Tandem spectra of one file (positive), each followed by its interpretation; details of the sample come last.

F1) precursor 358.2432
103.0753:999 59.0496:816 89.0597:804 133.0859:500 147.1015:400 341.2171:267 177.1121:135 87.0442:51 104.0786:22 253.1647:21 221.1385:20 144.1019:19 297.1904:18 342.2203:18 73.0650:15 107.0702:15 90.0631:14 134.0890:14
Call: Likely COCCOCCOCCOCCOCCOCCOCCO (C15H32O8, [M+NH4]+). (p = 0.75). Elutes at 2.6 min.
Candidates for C15H32O8 [M+NH4]+, with the chance of each: 75% COCCOCCOCCOCCOCCOCCOCCO; 25% not listed

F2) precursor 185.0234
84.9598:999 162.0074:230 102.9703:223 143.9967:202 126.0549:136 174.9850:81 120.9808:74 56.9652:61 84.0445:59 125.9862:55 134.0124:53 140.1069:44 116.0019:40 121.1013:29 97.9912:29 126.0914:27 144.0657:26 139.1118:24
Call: Reads as calcium adduct ion (CaC5H9N2O3+). (p = 0.93). Elutes at 2.6 min.

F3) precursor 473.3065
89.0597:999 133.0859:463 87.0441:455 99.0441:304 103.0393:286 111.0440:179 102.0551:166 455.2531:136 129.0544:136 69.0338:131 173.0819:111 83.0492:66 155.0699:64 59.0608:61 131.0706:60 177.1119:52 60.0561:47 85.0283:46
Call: Ion formula probably C20H45N2O10+. Another ion of the same compound would help confirm this. (p = 0.73). Elutes at 2.6 min.

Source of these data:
Organism: Homo sapiens
Acquired on: Q Exactive
Study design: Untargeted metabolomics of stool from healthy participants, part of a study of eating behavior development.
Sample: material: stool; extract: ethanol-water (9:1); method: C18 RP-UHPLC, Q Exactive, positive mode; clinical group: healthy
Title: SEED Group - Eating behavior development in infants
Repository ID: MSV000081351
